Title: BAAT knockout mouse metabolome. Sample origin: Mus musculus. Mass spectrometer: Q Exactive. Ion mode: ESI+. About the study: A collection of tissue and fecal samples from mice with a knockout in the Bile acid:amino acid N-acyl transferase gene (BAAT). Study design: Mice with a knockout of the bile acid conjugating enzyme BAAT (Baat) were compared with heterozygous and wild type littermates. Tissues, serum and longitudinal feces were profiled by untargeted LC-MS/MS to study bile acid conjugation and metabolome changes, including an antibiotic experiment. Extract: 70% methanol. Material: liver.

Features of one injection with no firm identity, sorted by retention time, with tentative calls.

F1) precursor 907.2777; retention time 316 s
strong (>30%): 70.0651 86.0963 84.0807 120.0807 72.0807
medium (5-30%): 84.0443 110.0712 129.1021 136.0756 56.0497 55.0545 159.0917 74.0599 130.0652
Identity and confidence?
By mass alone: 159.0917 C10H11N2+, 136.0756 C8H10NO+, 130.0652 C9H8N+, 110.0712 C5H8N3+, 86.0963 C5H12N+, 84.0807 C5H10N+, 84.0443 C4H6NO+, 74.0599 C3H8NO+, 72.0807 C4H10N+, 70.0651 C4H8N+, 56.0497 C3H6N+, 55.0545 C4H7+. Possible markers: 136.0756 (tyrosine immonium), 110.0712 (histidine immonium), 86.0963 (leucine or isoleucine immonium).

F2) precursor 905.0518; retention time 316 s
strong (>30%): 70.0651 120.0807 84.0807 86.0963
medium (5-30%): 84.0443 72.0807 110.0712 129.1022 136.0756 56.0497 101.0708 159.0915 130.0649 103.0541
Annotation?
By mass alone: 159.0915 C10H11N2+, 136.0756 C8H10NO+, 130.0649 C9H8N+, 110.0712 C5H8N3+, 103.0541 C8H7+, 101.0708 C4H9N2O+, 86.0963 C5H12N+, 84.0807 C5H10N+, 84.0443 C4H6NO+, 72.0807 C4H10N+, 70.0651 C4H8N+, 56.0497 C3H6N+. Possible markers: 136.0756 (tyrosine immonium), 110.0712 (histidine immonium), 86.0963 (leucine or isoleucine immonium).

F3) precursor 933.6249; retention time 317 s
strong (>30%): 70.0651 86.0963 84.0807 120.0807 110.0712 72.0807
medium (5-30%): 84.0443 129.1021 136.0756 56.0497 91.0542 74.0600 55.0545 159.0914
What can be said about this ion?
By mass alone: 159.0914 C10H11N2+, 136.0756 C8H10NO+, 110.0712 C5H8N3+, 91.0542 C7H7+, 86.0963 C5H12N+, 84.0807 C5H10N+, 84.0443 C4H6NO+, 74.0600 C3H8NO+, 72.0807 C4H10N+, 70.0651 C4H8N+, 56.0497 C3H6N+, 55.0545 C4H7+. Possible markers: 136.0756 (tyrosine immonium), 110.0712 (histidine immonium), 86.0963 (leucine or isoleucine immonium).

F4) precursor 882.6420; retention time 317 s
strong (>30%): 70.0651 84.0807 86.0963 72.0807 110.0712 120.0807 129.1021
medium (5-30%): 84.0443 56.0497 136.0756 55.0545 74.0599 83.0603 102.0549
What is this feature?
By mass alone: 136.0756 C8H10NO+, 110.0712 C5H8N3+, 102.0549 C4H8NO2+, 86.0963 C5H12N+, 84.0807 C5H10N+, 84.0443 C4H6NO+, 83.0603 C4H7N2+, 74.0599 C3H8NO+, 72.0807 C4H10N+, 70.0651 C4H8N+, 56.0497 C3H6N+, 55.0545 C4H7+. Possible markers: 136.0756 (tyrosine immonium), 110.0712 (histidine immonium), 86.0963 (leucine or isoleucine immonium).

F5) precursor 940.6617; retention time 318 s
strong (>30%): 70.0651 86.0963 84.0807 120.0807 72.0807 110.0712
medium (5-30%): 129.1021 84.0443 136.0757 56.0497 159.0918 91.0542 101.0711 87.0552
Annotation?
By mass alone: 159.0918 C10H11N2+, 136.0757 C8H10NO+, 110.0712 C5H8N3+, 101.0711 C4H9N2O+, 91.0542 C7H7+, 87.0552 C3H7N2O+, 86.0963 C5H12N+, 84.0807 C5H10N+, 84.0443 C4H6NO+, 72.0807 C4H10N+, 70.0651 C4H8N+, 56.0497 C3H6N+. Possible markers: 136.0757 (tyrosine immonium), 110.0712 (histidine immonium), 86.0963 (leucine or isoleucine immonium).

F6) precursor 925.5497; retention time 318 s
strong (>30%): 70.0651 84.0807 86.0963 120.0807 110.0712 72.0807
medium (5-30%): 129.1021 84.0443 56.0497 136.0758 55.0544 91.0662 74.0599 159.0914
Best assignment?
By mass alone: 159.0914 C10H11N2+, 136.0758 C8H10NO+, 110.0712 C5H8N3+, 86.0963 C5H12N+, 84.0807 C5H10N+, 84.0443 C4H6NO+, 74.0599 C3H8NO+, 72.0807 C4H10N+, 70.0651 C4H8N+, 56.0497 C3H6N+, 55.0544 C4H7+. Possible markers: 110.0712 (histidine immonium), 86.0963 (leucine or isoleucine immonium), 84.0807 (lysine or pipecolate immonium).

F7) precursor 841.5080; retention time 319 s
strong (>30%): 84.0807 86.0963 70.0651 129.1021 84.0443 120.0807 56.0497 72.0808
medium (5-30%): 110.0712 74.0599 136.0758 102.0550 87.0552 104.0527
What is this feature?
By mass alone: 136.0758 C8H10NO+, 110.0712 C5H8N3+, 102.0550 C4H8NO2+, 87.0552 C3H7N2O+, 86.0963 C5H12N+, 84.0807 C5H10N+, 84.0443 C4H6NO+, 74.0599 C3H8NO+, 72.0808 C4H10N+, 70.0651 C4H8N+, 56.0497 C3H6N+. Possible markers: 110.0712 (histidine immonium), 86.0963 (leucine or isoleucine immonium), 84.0807 (lysine or pipecolate immonium).

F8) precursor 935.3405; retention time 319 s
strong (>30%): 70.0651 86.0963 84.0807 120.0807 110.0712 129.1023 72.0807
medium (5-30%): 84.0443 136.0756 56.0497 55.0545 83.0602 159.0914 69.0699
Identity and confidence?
By mass alone: 159.0914 C10H11N2+, 136.0756 C8H10NO+, 110.0712 C5H8N3+, 86.0963 C5H12N+, 84.0807 C5H10N+, 84.0443 C4H6NO+, 83.0602 C4H7N2+, 72.0807 C4H10N+, 70.0651 C4H8N+, 69.0699 C5H9+, 56.0497 C3H6N+, 55.0545 C4H7+. Possible markers: 136.0756 (tyrosine immonium), 110.0712 (histidine immonium), 86.0963 (leucine or isoleucine immonium).

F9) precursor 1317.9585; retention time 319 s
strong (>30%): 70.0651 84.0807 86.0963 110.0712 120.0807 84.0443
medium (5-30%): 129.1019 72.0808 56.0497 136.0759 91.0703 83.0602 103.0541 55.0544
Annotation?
By mass alone: 136.0759 C8H10NO+, 110.0712 C5H8N3+, 103.0541 C8H7+, 86.0963 C5H12N+, 84.0807 C5H10N+, 84.0443 C4H6NO+, 83.0602 C4H7N2+, 72.0808 C4H10N+, 70.0651 C4H8N+, 56.0497 C3H6N+, 55.0544 C4H7+. Possible markers: 110.0712 (histidine immonium), 86.0963 (leucine or isoleucine immonium), 84.0807 (lysine or pipecolate immonium).

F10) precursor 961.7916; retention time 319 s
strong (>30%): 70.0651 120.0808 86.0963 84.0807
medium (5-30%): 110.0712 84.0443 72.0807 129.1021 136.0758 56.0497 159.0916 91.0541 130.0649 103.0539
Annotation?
By mass alone: 159.0916 C10H11N2+, 136.0758 C8H10NO+, 130.0649 C9H8N+, 110.0712 C5H8N3+, 103.0539 C8H7+, 91.0541 C7H7+, 86.0963 C5H12N+, 84.0807 C5H10N+, 84.0443 C4H6NO+, 72.0807 C4H10N+, 70.0651 C4H8N+, 56.0497 C3H6N+. Possible markers: 136.0758 (tyrosine immonium), 110.0712 (histidine immonium), 86.0963 (leucine or isoleucine immonium).

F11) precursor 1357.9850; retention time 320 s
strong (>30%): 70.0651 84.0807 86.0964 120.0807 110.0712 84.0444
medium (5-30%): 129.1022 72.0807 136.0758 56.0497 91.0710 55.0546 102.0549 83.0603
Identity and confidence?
By mass alone: 136.0758 C8H10NO+, 110.0712 C5H8N3+, 102.0549 C4H8NO2+, 86.0964 C5H12N+, 84.0807 C5H10N+, 84.0444 C4H6NO+, 83.0603 C4H7N2+, 72.0807 C4H10N+, 70.0651 C4H8N+, 56.0497 C3H6N+, 55.0546 C4H7+. Possible markers: 110.0712 (histidine immonium), 86.0964 (leucine or isoleucine immonium), 84.0807 (lysine or pipecolate immonium).

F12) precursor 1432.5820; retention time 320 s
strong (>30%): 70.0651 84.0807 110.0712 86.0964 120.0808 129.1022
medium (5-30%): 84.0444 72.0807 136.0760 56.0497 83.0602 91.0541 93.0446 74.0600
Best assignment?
By mass alone: 136.0760 C8H10NO+, 110.0712 C5H8N3+, 93.0446 C5H5N2+, 91.0541 C7H7+, 86.0964 C5H12N+, 84.0807 C5H10N+, 84.0444 C4H6NO+, 83.0602 C4H7N2+, 74.0600 C3H8NO+, 72.0807 C4H10N+, 70.0651 C4H8N+, 56.0497 C3H6N+. Possible markers: 136.0760 (tyrosine immonium), 110.0712 (histidine immonium), 86.0964 (leucine or isoleucine immonium).

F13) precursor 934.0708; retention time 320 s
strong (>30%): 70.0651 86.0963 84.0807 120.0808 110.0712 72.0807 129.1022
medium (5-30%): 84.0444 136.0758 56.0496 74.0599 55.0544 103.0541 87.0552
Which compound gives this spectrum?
By mass alone: 136.0758 C8H10NO+, 110.0712 C5H8N3+, 103.0541 C8H7+, 87.0552 C3H7N2O+, 86.0963 C5H12N+, 84.0807 C5H10N+, 84.0444 C4H6NO+, 74.0599 C3H8NO+, 72.0807 C4H10N+, 70.0651 C4H8N+, 56.0496 C3H6N+, 55.0544 C4H7+. Possible markers: 136.0758 (tyrosine immonium), 110.0712 (histidine immonium), 86.0963 (leucine or isoleucine immonium).

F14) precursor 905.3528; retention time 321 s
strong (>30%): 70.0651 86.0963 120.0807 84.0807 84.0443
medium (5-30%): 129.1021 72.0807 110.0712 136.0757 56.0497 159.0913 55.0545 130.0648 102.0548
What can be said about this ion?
By mass alone: 159.0913 C10H11N2+, 136.0757 C8H10NO+, 130.0648 C9H8N+, 110.0712 C5H8N3+, 102.0548 C4H8NO2+, 86.0963 C5H12N+, 84.0807 C5H10N+, 84.0443 C4H6NO+, 72.0807 C4H10N+, 70.0651 C4H8N+, 56.0497 C3H6N+, 55.0545 C4H7+. Possible markers: 136.0757 (tyrosine immonium), 110.0712 (histidine immonium), 86.0963 (leucine or isoleucine immonium).

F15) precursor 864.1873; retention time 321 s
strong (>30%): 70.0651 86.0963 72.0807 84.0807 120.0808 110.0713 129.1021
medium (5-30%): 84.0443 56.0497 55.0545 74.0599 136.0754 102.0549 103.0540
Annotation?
By mass alone: 136.0754 C8H10NO+, 110.0713 C5H8N3+, 103.0540 C8H7+, 102.0549 C4H8NO2+, 86.0963 C5H12N+, 84.0807 C5H10N+, 84.0443 C4H6NO+, 74.0599 C3H8NO+, 72.0807 C4H10N+, 70.0651 C4H8N+, 56.0497 C3H6N+, 55.0545 C4H7+. Possible markers: 110.0713 (histidine immonium), 86.0963 (leucine or isoleucine immonium), 84.0807 (lysine or pipecolate immonium).

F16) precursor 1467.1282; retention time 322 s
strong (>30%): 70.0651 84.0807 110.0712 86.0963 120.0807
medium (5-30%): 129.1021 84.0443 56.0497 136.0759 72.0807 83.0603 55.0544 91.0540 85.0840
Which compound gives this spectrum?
By mass alone: 136.0759 C8H10NO+, 110.0712 C5H8N3+, 91.0540 C7H7+, 86.0963 C5H12N+, 84.0807 C5H10N+, 84.0443 C4H6NO+, 83.0603 C4H7N2+, 72.0807 C4H10N+, 70.0651 C4H8N+, 56.0497 C3H6N+, 55.0544 C4H7+. Possible markers: 136.0759 (tyrosine immonium), 110.0712 (histidine immonium), 86.0963 (leucine or isoleucine immonium).

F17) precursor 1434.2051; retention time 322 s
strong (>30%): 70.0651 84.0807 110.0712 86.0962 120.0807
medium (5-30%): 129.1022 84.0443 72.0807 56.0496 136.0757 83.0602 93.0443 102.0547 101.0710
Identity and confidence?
By mass alone: 136.0757 C8H10NO+, 110.0712 C5H8N3+, 102.0547 C4H8NO2+, 101.0710 C4H9N2O+, 93.0443 C5H5N2+, 86.0962 C5H12N+, 84.0807 C5H10N+, 84.0443 C4H6NO+, 83.0602 C4H7N2+, 72.0807 C4H10N+, 70.0651 C4H8N+, 56.0496 C3H6N+. Possible markers: 136.0757 (tyrosine immonium), 110.0712 (histidine immonium), 86.0962 (leucine or isoleucine immonium).

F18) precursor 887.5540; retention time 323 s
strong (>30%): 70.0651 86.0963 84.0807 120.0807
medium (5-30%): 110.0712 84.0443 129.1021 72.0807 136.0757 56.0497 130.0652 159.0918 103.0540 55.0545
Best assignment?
By mass alone: 159.0918 C10H11N2+, 136.0757 C8H10NO+, 130.0652 C9H8N+, 110.0712 C5H8N3+, 103.0540 C8H7+, 86.0963 C5H12N+, 84.0807 C5H10N+, 84.0443 C4H6NO+, 72.0807 C4H10N+, 70.0651 C4H8N+, 56.0497 C3H6N+, 55.0545 C4H7+. Possible markers: 136.0757 (tyrosine immonium), 110.0712 (histidine immonium), 86.0963 (leucine or isoleucine immonium).

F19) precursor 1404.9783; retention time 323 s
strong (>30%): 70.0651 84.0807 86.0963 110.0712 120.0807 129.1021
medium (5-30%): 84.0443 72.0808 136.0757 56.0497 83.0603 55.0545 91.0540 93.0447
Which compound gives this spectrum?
By mass alone: 136.0757 C8H10NO+, 110.0712 C5H8N3+, 93.0447 C5H5N2+, 91.0540 C7H7+, 86.0963 C5H12N+, 84.0807 C5H10N+, 84.0443 C4H6NO+, 83.0603 C4H7N2+, 72.0808 C4H10N+, 70.0651 C4H8N+, 56.0497 C3H6N+, 55.0545 C4H7+. Possible markers: 110.0712 (histidine immonium), 86.0963 (leucine or isoleucine immonium), 84.0807 (lysine or pipecolate immonium).

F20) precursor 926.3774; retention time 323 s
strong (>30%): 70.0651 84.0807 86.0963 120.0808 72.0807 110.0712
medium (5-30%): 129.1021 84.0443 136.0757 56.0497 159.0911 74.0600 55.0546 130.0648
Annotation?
By mass alone: 159.0911 C10H11N2+, 136.0757 C8H10NO+, 130.0648 C9H8N+, 110.0712 C5H8N3+, 86.0963 C5H12N+, 84.0807 C5H10N+, 84.0443 C4H6NO+, 74.0600 C3H8NO+, 72.0807 C4H10N+, 70.0651 C4H8N+, 56.0497 C3H6N+, 55.0546 C4H7+. Possible markers: 136.0757 (tyrosine immonium), 110.0712 (histidine immonium), 86.0963 (leucine or isoleucine immonium).

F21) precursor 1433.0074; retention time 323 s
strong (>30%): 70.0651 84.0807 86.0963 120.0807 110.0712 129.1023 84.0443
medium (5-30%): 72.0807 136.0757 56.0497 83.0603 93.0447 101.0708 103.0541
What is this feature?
By mass alone: 136.0757 C8H10NO+, 110.0712 C5H8N3+, 103.0541 C8H7+, 101.0708 C4H9N2O+, 93.0447 C5H5N2+, 86.0963 C5H12N+, 84.0807 C5H10N+, 84.0443 C4H6NO+, 83.0603 C4H7N2+, 72.0807 C4H10N+, 70.0651 C4H8N+, 56.0497 C3H6N+. Possible markers: 136.0757 (tyrosine immonium), 110.0712 (histidine immonium), 86.0963 (leucine or isoleucine immonium).

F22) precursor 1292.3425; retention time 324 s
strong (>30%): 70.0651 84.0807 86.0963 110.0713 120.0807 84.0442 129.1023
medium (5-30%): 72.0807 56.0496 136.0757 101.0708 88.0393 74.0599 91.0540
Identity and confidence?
By mass alone: 136.0757 C8H10NO+, 110.0713 C5H8N3+, 101.0708 C4H9N2O+, 91.0540 C7H7+, 88.0393 C3H6NO2+, 86.0963 C5H12N+, 84.0807 C5H10N+, 84.0442 C4H6NO+, 74.0599 C3H8NO+, 72.0807 C4H10N+, 70.0651 C4H8N+, 56.0496 C3H6N+. Possible markers: 136.0757 (tyrosine immonium), 110.0713 (histidine immonium), 86.0963 (leucine or isoleucine immonium).

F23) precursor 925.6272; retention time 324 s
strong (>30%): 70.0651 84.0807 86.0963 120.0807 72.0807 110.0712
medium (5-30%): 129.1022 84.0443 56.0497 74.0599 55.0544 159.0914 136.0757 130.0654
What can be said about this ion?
By mass alone: 159.0914 C10H11N2+, 136.0757 C8H10NO+, 130.0654 C9H8N+, 110.0712 C5H8N3+, 86.0963 C5H12N+, 84.0807 C5H10N+, 84.0443 C4H6NO+, 74.0599 C3H8NO+, 72.0807 C4H10N+, 70.0651 C4H8N+, 56.0497 C3H6N+, 55.0544 C4H7+. Possible markers: 110.0712 (histidine immonium), 86.0963 (leucine or isoleucine immonium), 84.0807 (lysine or pipecolate immonium).

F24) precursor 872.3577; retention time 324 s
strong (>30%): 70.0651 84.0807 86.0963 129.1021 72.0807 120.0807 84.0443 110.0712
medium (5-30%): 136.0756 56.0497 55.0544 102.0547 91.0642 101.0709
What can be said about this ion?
By mass alone: 136.0756 C8H10NO+, 110.0712 C5H8N3+, 102.0547 C4H8NO2+, 101.0709 C4H9N2O+, 86.0963 C5H12N+, 84.0807 C5H10N+, 84.0443 C4H6NO+, 72.0807 C4H10N+, 70.0651 C4H8N+, 56.0497 C3H6N+, 55.0544 C4H7+. Possible markers: 136.0756 (tyrosine immonium), 110.0712 (histidine immonium), 86.0963 (leucine or isoleucine immonium).

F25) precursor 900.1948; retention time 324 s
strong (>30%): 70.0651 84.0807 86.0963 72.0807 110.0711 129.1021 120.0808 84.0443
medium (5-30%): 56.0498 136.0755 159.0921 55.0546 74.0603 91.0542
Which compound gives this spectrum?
By mass alone: 159.0921 C10H11N2+, 136.0755 C8H10NO+, 110.0711 C5H8N3+, 91.0542 C7H7+, 86.0963 C5H12N+, 84.0807 C5H10N+, 84.0443 C4H6NO+, 74.0603 C3H8NO+, 72.0807 C4H10N+, 70.0651 C4H8N+, 56.0498 C3H6N+, 55.0546 C4H7+. Possible markers: 136.0755 (tyrosine immonium), 110.0711 (histidine immonium), 86.0963 (leucine or isoleucine immonium).

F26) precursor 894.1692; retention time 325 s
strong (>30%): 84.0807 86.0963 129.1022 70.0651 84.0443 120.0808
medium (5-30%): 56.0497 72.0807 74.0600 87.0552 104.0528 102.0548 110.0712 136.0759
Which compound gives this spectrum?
By mass alone: 136.0759 C8H10NO+, 110.0712 C5H8N3+, 102.0548 C4H8NO2+, 87.0552 C3H7N2O+, 86.0963 C5H12N+, 84.0807 C5H10N+, 84.0443 C4H6NO+, 74.0600 C3H8NO+, 72.0807 C4H10N+, 70.0651 C4H8N+, 56.0497 C3H6N+. Possible markers: 86.0963 (leucine or isoleucine immonium), 84.0807 (lysine or pipecolate immonium), 84.0443 (glutamate or glutamine fragment).

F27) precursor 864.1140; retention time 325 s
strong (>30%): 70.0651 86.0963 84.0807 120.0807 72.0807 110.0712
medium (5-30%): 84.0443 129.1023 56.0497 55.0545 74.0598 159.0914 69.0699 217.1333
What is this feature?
By mass alone: 159.0914 C10H11N2+, 110.0712 C5H8N3+, 86.0963 C5H12N+, 84.0807 C5H10N+, 84.0443 C4H6NO+, 74.0598 C3H8NO+, 72.0807 C4H10N+, 70.0651 C4H8N+, 69.0699 C5H9+, 56.0497 C3H6N+, 55.0545 C4H7+. Possible markers: 110.0712 (histidine immonium), 86.0963 (leucine or isoleucine immonium), 84.0807 (lysine or pipecolate immonium).

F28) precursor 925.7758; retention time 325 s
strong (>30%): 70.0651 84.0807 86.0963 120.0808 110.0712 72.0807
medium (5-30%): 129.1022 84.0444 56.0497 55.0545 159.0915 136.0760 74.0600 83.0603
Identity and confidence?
By mass alone: 159.0915 C10H11N2+, 136.0760 C8H10NO+, 110.0712 C5H8N3+, 86.0963 C5H12N+, 84.0807 C5H10N+, 84.0444 C4H6NO+, 83.0603 C4H7N2+, 74.0600 C3H8NO+, 72.0807 C4H10N+, 70.0651 C4H8N+, 56.0497 C3H6N+, 55.0545 C4H7+. Possible markers: 110.0712 (histidine immonium), 86.0963 (leucine or isoleucine immonium), 84.0807 (lysine or pipecolate immonium).

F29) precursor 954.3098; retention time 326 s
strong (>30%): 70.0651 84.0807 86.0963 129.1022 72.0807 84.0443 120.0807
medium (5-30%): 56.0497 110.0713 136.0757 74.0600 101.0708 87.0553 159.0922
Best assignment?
By mass alone: 159.0922 C10H11N2+, 136.0757 C8H10NO+, 110.0713 C5H8N3+, 101.0708 C4H9N2O+, 87.0553 C3H7N2O+, 86.0963 C5H12N+, 84.0807 C5H10N+, 84.0443 C4H6NO+, 74.0600 C3H8NO+, 72.0807 C4H10N+, 70.0651 C4H8N+, 56.0497 C3H6N+. Possible markers: 136.0757 (tyrosine immonium), 110.0713 (histidine immonium), 86.0963 (leucine or isoleucine immonium).
